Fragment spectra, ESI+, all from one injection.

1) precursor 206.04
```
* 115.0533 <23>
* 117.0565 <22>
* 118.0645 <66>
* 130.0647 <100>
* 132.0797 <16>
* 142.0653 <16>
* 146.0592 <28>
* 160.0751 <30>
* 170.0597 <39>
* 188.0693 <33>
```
Unknown. Elutes at 6.5 min.

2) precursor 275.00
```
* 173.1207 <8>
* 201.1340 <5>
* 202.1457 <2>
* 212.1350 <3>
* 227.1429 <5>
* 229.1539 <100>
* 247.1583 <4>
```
Likely inorganic or metal-containing ion. This scan alone may not settle the call. Estimated probability 0.78. Elutes at 6.2 min.

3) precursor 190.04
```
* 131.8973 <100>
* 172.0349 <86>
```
Likely inorganic or metal-containing ion. This scan alone may not settle the call. Estimated probability 0.78. Elutes at 6.7 min.

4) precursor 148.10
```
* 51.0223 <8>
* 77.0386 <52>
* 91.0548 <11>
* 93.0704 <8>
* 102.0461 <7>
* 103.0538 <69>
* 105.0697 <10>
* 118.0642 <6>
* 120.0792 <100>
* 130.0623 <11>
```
Fragments with one fitting formula: 105.0697 C8H9+, 103.0538 C8H7+, 77.0386 C6H5+. Elutes at 6.1 min.

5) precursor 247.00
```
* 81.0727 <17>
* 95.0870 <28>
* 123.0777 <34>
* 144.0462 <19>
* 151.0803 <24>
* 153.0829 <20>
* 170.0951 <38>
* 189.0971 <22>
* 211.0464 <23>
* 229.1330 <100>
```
Likely inorganic or metal-containing ion. This scan alone may not settle the call. Estimated probability 0.78. Elutes at 6.0 min.

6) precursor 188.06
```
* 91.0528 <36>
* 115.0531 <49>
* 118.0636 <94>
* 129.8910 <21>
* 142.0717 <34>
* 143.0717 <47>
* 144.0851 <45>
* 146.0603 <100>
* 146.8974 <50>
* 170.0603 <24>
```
Likely inorganic or metal-containing ion. This scan alone may not settle the call. Estimated probability 0.78. Elutes at 6.0 min.

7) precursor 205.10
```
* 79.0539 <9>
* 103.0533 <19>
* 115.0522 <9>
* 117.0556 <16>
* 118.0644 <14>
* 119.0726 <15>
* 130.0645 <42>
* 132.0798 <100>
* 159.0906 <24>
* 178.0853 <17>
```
Fragments with one fitting formula: 79.0539 C6H7+. Elutes at 6.4 min.

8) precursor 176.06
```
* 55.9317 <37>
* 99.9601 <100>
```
Likely inorganic or metal-containing ion. This scan alone may not settle the call. Estimated probability 0.78. Elutes at 6.7 min.

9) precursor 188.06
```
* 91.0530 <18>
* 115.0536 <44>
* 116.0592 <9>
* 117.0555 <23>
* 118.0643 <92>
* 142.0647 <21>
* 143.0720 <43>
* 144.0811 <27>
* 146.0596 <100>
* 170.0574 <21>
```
Likely inorganic or metal-containing ion. This scan alone may not settle the call. Estimated probability 0.78. Elutes at 6.4 min.

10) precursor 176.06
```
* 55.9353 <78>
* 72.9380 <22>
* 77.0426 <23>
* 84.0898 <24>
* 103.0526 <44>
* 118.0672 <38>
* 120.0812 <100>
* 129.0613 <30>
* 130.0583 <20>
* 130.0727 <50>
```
Likely inorganic or metal-containing ion. This scan alone may not settle the call. Estimated probability 0.78. Elutes at 6.1 min.

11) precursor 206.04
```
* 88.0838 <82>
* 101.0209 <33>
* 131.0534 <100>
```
Likely siloxane background ion. This scan alone may not settle the call. Estimated probability 0.93. Elutes at 5.9 min.

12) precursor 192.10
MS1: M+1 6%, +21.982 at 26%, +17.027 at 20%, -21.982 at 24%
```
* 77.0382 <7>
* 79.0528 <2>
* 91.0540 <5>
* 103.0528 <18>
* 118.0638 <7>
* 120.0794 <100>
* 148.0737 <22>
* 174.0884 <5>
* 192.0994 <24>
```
Likely inorganic or metal-containing ion. This scan alone may not settle the call. Estimated probability 0.78. Elutes at 6.7 min.

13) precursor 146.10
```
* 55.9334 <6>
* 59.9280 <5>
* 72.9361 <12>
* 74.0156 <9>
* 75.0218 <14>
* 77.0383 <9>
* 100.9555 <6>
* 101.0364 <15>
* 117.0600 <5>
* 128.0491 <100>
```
Likely inorganic or metal-containing ion. This scan alone may not settle the call. Estimated probability 0.78. Elutes at 6.2 min.

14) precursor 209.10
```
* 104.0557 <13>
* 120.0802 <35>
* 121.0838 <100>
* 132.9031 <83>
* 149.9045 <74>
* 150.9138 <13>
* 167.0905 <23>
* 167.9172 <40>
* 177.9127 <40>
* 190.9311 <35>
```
Likely inorganic or metal-containing ion. This scan alone may not settle the call. Estimated probability 0.78. Elutes at 6.5 min.

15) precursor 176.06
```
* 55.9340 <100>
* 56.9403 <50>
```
Likely inorganic or metal-containing ion. This scan alone may not settle the call. Estimated probability 0.78. Elutes at 6.6 min.

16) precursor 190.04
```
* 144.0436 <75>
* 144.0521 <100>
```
Likely inorganic or metal-containing ion. This scan alone may not settle the call. Estimated probability 0.78. Elutes at 6.1 min.

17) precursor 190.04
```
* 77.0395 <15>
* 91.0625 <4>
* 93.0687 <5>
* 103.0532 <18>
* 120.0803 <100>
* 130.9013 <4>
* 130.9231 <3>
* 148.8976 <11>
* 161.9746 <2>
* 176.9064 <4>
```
Likely inorganic or metal-containing ion. This scan alone may not settle the call. Estimated probability 0.78. Elutes at 6.4 min.

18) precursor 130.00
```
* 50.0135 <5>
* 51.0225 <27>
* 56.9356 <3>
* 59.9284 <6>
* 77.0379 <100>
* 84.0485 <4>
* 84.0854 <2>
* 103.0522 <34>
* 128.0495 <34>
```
Likely inorganic or metal-containing ion. This scan alone may not settle the call. Estimated probability 0.78. Elutes at 6.5 min.

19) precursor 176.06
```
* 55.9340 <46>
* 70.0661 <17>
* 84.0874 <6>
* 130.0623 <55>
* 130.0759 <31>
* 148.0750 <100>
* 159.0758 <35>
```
Likely inorganic or metal-containing ion. This scan alone may not settle the call. Estimated probability 0.78. Elutes at 6.5 min.

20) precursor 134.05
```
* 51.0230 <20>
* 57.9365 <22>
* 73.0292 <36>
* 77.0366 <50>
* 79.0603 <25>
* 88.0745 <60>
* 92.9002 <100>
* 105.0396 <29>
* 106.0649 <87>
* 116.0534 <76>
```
Likely inorganic or metal-containing ion. This scan alone may not settle the call. Estimated probability 0.78. Elutes at 6.0 min.

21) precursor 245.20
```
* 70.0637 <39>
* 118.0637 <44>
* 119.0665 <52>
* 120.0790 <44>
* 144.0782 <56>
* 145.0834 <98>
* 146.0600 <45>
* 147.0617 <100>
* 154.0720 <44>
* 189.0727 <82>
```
Likely inorganic or metal-containing ion. This scan alone may not settle the call. Estimated probability 0.78. Elutes at 6.4 min.

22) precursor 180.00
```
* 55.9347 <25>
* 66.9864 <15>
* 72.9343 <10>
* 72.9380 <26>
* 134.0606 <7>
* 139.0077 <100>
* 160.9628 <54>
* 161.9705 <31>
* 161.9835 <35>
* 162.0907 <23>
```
Likely inorganic or metal-containing ion. Estimated probability 0.80. Elutes at 6.4 min.

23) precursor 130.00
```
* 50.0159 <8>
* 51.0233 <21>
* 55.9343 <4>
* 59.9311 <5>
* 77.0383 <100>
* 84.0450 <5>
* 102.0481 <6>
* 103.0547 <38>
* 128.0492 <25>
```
Likely inorganic or metal-containing ion. This scan alone may not settle the call. Estimated probability 0.78. Elutes at 6.0 min.

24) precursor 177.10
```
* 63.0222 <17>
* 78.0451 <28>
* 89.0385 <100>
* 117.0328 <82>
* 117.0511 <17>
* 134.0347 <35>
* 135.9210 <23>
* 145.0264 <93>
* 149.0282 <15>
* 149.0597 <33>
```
Likely inorganic or metal-containing ion. This scan alone may not settle the call. Estimated probability 0.78. Elutes at 6.2 min.

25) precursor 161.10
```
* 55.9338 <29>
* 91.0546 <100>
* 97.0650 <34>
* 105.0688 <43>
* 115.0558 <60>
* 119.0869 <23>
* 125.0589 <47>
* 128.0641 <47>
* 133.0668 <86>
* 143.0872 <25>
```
Likely inorganic or metal-containing ion. This scan alone may not settle the call. Estimated probability 0.78. Elutes at 6.5 min.

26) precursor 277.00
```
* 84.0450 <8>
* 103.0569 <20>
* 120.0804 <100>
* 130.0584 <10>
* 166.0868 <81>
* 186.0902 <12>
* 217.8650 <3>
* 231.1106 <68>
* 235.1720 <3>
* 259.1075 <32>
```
Likely inorganic or metal-containing ion. This scan alone may not settle the call. Estimated probability 0.78. Elutes at 6.0 min.

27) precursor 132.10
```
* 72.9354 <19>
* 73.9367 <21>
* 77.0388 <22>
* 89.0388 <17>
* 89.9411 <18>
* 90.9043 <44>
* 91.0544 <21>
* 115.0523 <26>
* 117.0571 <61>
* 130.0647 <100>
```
Not annotated. The spectrum may be mixed. Elutes at 6.4 min.

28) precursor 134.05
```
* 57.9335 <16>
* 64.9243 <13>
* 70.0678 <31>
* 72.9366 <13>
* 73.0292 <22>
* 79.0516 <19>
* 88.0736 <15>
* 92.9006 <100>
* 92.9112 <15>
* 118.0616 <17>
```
Likely inorganic or metal-containing ion. This scan alone may not settle the call. Estimated probability 0.78. Elutes at 6.7 min.

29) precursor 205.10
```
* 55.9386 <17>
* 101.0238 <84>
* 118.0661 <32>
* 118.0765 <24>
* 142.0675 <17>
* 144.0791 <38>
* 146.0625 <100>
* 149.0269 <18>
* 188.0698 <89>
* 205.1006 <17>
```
Not annotated. Elutes at 5.9 min.

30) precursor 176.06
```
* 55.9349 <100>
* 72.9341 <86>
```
Likely inorganic or metal-containing ion. This scan alone may not settle the call. Estimated probability 0.78. Elutes at 6.4 min.

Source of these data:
Source: Mus musculus
Mass spectrometer: ABI Sciex 5600 TripleTOF
Study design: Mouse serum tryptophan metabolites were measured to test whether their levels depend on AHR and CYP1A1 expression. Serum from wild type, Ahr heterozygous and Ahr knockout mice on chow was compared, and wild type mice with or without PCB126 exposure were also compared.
Treatment: none (chow diet)
Material: serum
Genotype: Ahr heterozygous (Ahr+/-)
Sample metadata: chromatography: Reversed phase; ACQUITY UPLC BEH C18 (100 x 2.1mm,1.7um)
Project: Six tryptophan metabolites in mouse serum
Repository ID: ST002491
